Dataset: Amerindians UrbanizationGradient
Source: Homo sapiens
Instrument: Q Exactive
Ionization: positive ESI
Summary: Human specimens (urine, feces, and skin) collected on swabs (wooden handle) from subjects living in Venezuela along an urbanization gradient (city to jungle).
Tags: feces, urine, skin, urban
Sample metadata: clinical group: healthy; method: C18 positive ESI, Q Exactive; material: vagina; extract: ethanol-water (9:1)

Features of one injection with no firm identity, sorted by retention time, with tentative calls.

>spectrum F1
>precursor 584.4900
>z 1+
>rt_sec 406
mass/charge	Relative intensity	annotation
57.0704	14	C4H9+
71.0860	17	C5H11+
81.0701	68	C6H9+
87.0442	21	C4H7O2+
89.0599	42
101.0599	20	C5H9O2+
133.0860	31
149.0963	28	C10H13O+
163.1119	19	C11H15O+
167.1068	59	C10H15O2+
191.1069	35	C12H15O2+
209.1174	100	C12H17O3+
227.1282	21	C12H19O4+
549.4502	15	C34H61O5+ (H2O + NH3 lost)
$$$$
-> Best ion formula, uncertain: C34H66NO6+. This spectrum alone may not be enough to confirm it. Confidence 0.56.

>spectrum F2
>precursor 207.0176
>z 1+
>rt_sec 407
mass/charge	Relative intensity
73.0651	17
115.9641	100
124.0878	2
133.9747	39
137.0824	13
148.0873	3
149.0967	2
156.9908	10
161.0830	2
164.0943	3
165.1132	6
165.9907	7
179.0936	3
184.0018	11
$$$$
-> Reads as inorganic or metal-containing ion. This scan alone may not settle the call. Confidence 0.78.

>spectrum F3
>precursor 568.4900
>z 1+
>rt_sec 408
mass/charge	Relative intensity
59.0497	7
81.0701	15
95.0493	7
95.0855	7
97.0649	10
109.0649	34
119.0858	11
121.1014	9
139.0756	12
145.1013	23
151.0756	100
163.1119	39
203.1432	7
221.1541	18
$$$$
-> Low-mass fragments fit 145.1013 C11H13+, 119.0858 C9H11+, 95.0855 C7H11+, 81.0701 C6H9+, 59.0497 C3H7O+. Formula: undetermined. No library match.

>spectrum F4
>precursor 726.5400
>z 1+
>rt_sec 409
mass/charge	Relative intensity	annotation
57.0341	38	C3H5O+
57.0704	100	C4H9+
59.0497	45	C3H7O+
67.0547	36	C5H7+
71.0859	86	C5H11+
81.0701	67	C6H9+
85.1014	71	C6H13+
87.0443	40	C4H7O2+
89.0597	89
95.0856	71	C7H11+
109.1012	42	C8H13+
133.0860	36
262.2525	35	C18H32N+
337.2729	66	C21H37O3+
$$$$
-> Best ion formula, uncertain: C41H77NO7P+. Confidence 0.50.

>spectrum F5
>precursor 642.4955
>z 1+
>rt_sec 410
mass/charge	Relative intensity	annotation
57.0704	32	C4H9+
59.0497	30	C3H7O+
71.0860	25	C5H11+
73.0288	20	C3H5O2+
81.0701	18	C6H9+
83.0857	16	C6H11+
87.0443	33	C4H7O2+
89.0599	30
97.1014	44	C7H13+
125.0963	74
153.0911	20	C9H13O2+
189.1123	76	C9H17O4+
369.2276	100	C20H33O6+
625.4695	28	C36H65O8+ (NH3 lost)
$$$$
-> Best ion formula, uncertain: C36H68NO8+. Another ion of the same compound would help confirm this. Confidence 0.74.

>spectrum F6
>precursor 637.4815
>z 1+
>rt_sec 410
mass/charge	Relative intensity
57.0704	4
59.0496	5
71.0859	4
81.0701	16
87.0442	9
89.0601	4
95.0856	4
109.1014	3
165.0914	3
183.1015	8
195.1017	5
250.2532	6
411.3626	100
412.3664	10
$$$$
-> Low-mass fragments fit 87.0442 C4H7O2+, 81.0701 C6H9+, 59.0496 C3H7O+. Ranked ion formulas (unconfirmed): C36H65N2O7+, score 0.13. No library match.

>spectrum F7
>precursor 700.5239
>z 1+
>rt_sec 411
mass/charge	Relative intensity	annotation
57.0341	20	C3H5O+
57.0704	17	C4H9+
59.0497	46	C3H7O+
67.0547	22	C5H7+
69.0702	18	C5H9+
81.0701	35	C6H9+
83.0858	16	C6H11+
87.0443	53	C4H7O2+
89.0598	39
95.0857	26	C7H11+
264.2692	17	C18H34N+
311.2938	31	C20H39O2+
337.2737	100	C21H37O3+
364.2613	25	C18H39NO4P+
$$$$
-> Best ion formula, uncertain: C39H75NO7P+. This scan alone may not settle the call. Confidence 0.67.

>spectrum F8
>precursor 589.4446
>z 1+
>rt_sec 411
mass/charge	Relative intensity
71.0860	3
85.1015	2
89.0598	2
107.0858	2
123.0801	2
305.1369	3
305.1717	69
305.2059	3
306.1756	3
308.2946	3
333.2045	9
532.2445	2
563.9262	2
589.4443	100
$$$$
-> Ranked ion formulas (unconfirmed): C31H61N2O8+, score 0.13. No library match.

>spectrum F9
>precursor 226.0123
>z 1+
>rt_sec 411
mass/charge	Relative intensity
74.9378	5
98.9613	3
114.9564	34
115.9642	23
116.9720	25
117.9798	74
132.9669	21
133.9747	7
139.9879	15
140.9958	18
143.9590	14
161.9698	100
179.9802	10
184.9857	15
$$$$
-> Reads as inorganic or metal-containing ion. Confidence 0.80.

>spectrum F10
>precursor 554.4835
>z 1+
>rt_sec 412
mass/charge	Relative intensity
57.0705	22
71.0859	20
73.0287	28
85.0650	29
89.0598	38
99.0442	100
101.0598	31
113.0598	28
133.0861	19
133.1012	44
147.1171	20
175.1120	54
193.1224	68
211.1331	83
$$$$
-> Low-mass fragments fit 147.1171 C11H15+, 133.1012 C10H13+, 89.0598 C4H9O2+, 73.0287 C3H5O2+, 71.0859 C5H11+, 57.0705 C4H9+. Formula: undetermined. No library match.

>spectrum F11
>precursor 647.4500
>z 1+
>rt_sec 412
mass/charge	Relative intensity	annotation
59.0498	19	C3H7O+
71.0859	9	C5H11+
81.0701	11	C6H9+
89.0597	10
95.0855	6	C7H11+
115.9641	29
156.9905	10
213.9312	22
231.9424	9
236.9477	21
334.1718	9
335.1826	20	C17H28NaO5+
391.2082	11	C20H32NaO6+
647.4494	100	precursor
$$$$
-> C36H64NaO8+; most likely C36H64O8 as [M+Na]+. No structure assigned. Confidence 0.92.

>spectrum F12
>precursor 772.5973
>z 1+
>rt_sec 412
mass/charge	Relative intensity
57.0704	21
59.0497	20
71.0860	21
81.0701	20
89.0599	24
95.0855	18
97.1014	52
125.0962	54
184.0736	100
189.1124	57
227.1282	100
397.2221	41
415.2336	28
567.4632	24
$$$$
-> Low-mass fragments fit 97.1014 C7H13+, 95.0855 C7H11+, 89.0599 C4H9O2+, 81.0701 C6H9+, 71.0860 C5H11+, 59.0497 C3H7O+, 57.0704 C4H9+. Formula: undetermined. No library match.

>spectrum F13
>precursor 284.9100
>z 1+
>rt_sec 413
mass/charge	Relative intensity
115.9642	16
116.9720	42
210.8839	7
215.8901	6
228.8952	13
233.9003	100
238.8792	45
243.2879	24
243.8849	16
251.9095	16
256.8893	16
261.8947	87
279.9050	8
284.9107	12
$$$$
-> Reads as inorganic or metal-containing ion. Confidence 0.80.

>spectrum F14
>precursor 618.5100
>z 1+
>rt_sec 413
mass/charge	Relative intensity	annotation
57.0705	10	C4H9+
71.0860	11	C5H11+
81.0701	20	C6H9+
85.1015	9	C6H13+
95.0858	7	C7H11+
97.1014	10	C7H13+
133.1013	14	C10H13+
145.1014	15	C11H13+
147.1169	7	C11H15+
159.1172	14	C12H15+
189.1124	11	C9H17O4+
395.3678	100	C29H47+
396.3718	11
413.3787	12	C29H49O+
$$$$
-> C38H68NO5+; most likely C38H64O5 as [M+NH4]+. No structure assigned. Confidence 0.77.

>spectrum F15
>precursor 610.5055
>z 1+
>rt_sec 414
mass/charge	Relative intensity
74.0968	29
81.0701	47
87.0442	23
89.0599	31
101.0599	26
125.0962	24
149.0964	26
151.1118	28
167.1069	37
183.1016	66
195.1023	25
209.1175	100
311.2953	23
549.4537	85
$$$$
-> Ranked ion formulas (unconfirmed): C36H68NO6+, score 0.73. Assuming C36H68NO6+: fragments: 549.4537 C34H61O5+, 311.2953 C20H39O2+, 209.1175 C12H17O3+, 195.1023 C11H15O3+, 183.1016 C10H15O3+, 167.1069 C10H15O2+, 151.1118 C10H15O+, 149.0964 C10H13O+, 101.0599 C5H9O2+, 87.0442 C4H7O2+, 81.0701 C6H9+. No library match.

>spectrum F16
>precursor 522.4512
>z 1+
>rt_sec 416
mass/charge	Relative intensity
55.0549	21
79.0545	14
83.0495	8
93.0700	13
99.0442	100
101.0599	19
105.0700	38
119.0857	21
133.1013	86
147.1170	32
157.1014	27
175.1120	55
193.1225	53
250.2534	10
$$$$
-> Ranked ion formulas (unconfirmed): C32H60NO4+, score 0.83. Assuming C32H60NO4+: fragments: 250.2534 C17H32N+, 193.1225 C12H17O2+, 175.1120 C12H15O+, 157.1014 C12H13+, 147.1170 C11H15+, 133.1013 C10H13+, 119.0857 C9H11+, 105.0700 C8H9+, 101.0599 C5H9O2+, 99.0442 C5H7O2+, 93.0700 C7H9+, 83.0495 C5H7O+, 79.0545 C6H7+, 55.0549 C4H7+. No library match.

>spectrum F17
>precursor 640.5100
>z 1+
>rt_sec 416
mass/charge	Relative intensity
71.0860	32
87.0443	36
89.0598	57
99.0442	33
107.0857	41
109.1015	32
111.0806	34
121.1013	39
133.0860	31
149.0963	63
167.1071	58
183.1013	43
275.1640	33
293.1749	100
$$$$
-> Low-mass fragments fit 109.1015 C8H13+, 107.0857 C8H11+, 89.0598 C4H9O2+, 87.0443 C4H7O2+, 71.0860 C5H11+. Formula: undetermined. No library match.

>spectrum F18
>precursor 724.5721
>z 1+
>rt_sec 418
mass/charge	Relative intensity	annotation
59.0497	53	C3H7O+
81.0703	37	C6H9+
87.0442	100	C4H7O2+
89.0600	34
93.0700	28	C7H9+
95.0857	35	C7H11+
99.0441	32	C5H7O2+
107.0856	22	C8H11+
119.0857	22	C9H11+
133.0860	23
151.1119	21	C10H15O+
361.2750	21	C23H37O3+
377.2329	22	C22H33O5+
724.5670	24	precursor
$$$$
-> Likely the lipid HexCer 34:0;O2 (C40H79NO8, [M+Na]+). Another ion of the same compound would help confirm this. Confidence 0.79.

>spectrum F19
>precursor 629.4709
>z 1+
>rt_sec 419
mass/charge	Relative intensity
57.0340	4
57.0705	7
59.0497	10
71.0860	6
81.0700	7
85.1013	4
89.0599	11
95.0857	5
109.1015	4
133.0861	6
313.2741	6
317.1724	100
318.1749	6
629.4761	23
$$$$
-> Low-mass fragments fit 95.0857 C7H11+, 89.0599 C4H9O2+, 81.0700 C6H9+, 71.0860 C5H11+, 59.0497 C3H7O+, 57.0705 C4H9+. Formula: undetermined. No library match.

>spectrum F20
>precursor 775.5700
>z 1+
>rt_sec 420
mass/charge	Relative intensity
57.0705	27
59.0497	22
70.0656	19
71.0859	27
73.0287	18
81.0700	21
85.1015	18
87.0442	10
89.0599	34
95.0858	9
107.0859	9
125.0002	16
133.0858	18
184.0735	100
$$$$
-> Low-mass fragments fit 107.0859 C8H11+, 95.0858 C7H11+, 89.0599 C4H9O2+, 87.0442 C4H7O2+, 85.1015 C6H13+, 81.0700 C6H9+, 73.0287 C3H5O2+, 71.0859 C5H11+, 70.0656 C4H8N+, 59.0497 C3H7O+, 57.0705 C4H9+. Formula: undetermined. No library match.

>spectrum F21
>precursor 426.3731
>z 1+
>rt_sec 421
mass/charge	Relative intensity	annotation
81.0702	15	C6H9+
83.0856	9	C6H11+
85.0286	7
95.0856	14	C7H11+
107.0856	8	C8H11+
109.1012	12	C8H13+
145.1015	10	C11H13+
147.1173	9	C11H15+
159.1171	32	C12H15+
161.1326	9	C12H17+
173.1327	8	C13H17+
367.3362	32	C27H43+ (C2H5NO lost)
384.3628	32	C27H46N+ (C2H2O lost)
426.3734	100	precursor
$$$$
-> Best ion formula, uncertain: C29H48NO+. This scan alone may not settle the call. Confidence 0.74.

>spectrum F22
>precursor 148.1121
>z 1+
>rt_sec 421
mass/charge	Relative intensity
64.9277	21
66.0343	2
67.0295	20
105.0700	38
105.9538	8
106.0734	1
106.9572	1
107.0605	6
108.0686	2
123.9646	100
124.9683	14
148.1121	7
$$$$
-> Ion formula C10H14N+; adduct and structure open. This scan alone may not settle the call. Much of the strong signal is not assigned to this ion.

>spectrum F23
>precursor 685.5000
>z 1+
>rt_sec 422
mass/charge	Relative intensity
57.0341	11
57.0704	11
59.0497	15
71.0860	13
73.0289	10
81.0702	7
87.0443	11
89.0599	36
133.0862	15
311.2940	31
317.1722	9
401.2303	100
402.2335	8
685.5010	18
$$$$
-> Low-mass fragments fit 89.0599 C4H9O2+, 87.0443 C4H7O2+, 81.0702 C6H9+, 73.0289 C3H5O2+, 71.0860 C5H11+, 59.0497 C3H7O+, 57.0704 C4H9+, 57.0341 C3H5O+. Ranked ion formulas (unconfirmed): C37H69N2O9+, score 0.16. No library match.

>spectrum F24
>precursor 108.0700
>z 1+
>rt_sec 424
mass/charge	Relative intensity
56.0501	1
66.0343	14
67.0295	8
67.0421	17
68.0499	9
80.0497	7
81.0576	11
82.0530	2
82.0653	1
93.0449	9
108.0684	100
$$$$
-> Low-mass fragments fit 93.0449 C5H5N2+, 80.0497 C5H6N+, 68.0499 C4H6N+, 67.0295 C3H3N2+, 66.0343 C4H4N+. Formula: undetermined. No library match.

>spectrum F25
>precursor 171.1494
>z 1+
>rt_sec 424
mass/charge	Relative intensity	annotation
55.0548	6	C4H7+
59.0610	2
69.0703	4	C5H9+
72.0448	56	C3H6NO+ (C6H13N lost)
83.0606	2
83.0857	14	C6H11+ (C3H8N2O lost)
89.0711	76	C3H9N2O+ (C6H10 lost)
111.0805	2
111.0920	1
113.1076	1
128.1435	2
153.0910	1
154.1348	1
171.1494	100	precursor
$$$$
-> C9H19N2O+; most likely C9H18N2O as [M+H]+. No structure assigned. Confidence 0.90.
Candidates for C9H18N2O [M+H]+, with the chance of each: 3-Cyclohexyl-1,1-dimethylurea, CN(C)C(=O)NC1CCCCC1, p=28%; none of these, p=72%

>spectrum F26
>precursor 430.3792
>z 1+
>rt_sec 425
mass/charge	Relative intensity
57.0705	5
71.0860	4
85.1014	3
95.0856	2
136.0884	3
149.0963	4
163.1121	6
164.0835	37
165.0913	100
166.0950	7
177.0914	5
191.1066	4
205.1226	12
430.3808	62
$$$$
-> Formula: undetermined. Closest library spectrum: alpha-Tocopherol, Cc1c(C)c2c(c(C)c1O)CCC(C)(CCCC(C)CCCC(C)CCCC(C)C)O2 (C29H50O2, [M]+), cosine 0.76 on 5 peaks; too weak to name it.

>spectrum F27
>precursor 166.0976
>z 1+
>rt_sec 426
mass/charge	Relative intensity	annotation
81.0450	3
83.0606	16	C4H7N2+ (C4H5NO lost)
102.9564	3
107.0605	6	C6H7N2+ (C2H5NO lost)
120.0808	4
122.0715	45	C6H8N3+ (C2H4O lost)
123.0666	2
123.0751	3
124.0871	100	C6H10N3+ (C2H2O lost)
125.0823	60
125.9721	3
138.1027	3
148.0871	8	C8H10N3+ (H2O lost)
166.0977	29	precursor
$$$$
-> C8H12N3O+; most likely C8H11N3O as [M+H]+. No structure assigned. Confidence 0.88.
Candidates for C8H11N3O [M+H]+, with the chance of each: N-[(2-methylpyrimidin-4-yl)methyl]acetamide, CC(=O)NCc1ccnc(C)n1, p=5%; CC(=O)Cc1cnc(C)nc1N (in silico), p=5%; Cc1ncc(CCC=O)c(N)n1 (in silico), p=3%; none of these, p=87%

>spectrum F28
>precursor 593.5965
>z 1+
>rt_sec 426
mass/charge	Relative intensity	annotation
57.0703	2
71.0860	2
81.0701	1
89.0598	3
95.0858	2
142.9387	92
282.2782	2
309.3263	33	C20H41N2+
310.3098	100	C20H40NO+
311.3140	8
327.3366	22	C20H43N2O+
338.3419	1
511.2857	3
593.5962	5	precursor
$$$$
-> [M+H]+ of C38H76N2O2; probably CCCCCCCCCCCCCCCCCC(=O)NCCNC(=O)CCCCCCCCCCCCCCCCC or a near isomer. Confidence 0.74.
Candidates for C38H76N2O2 [M+H]+, with the chance of each: CCCCCCCCCCCCCCCCCC(=O)NCCNC(=O)CCCCCCCCCCCCCCCCC, p=74%; N-(2-aminoethyl)-N-octadecanoyloctadecanamide, CCCCCCCCCCCCCCCCCC(=O)N(CCN)C(=O)CCCCCCCCCCCCCCCCC, p=5%; none of these, p=21%

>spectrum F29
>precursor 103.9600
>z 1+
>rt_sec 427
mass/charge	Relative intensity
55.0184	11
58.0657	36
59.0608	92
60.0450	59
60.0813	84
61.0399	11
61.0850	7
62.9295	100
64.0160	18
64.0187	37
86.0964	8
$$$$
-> Formula: undetermined. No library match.
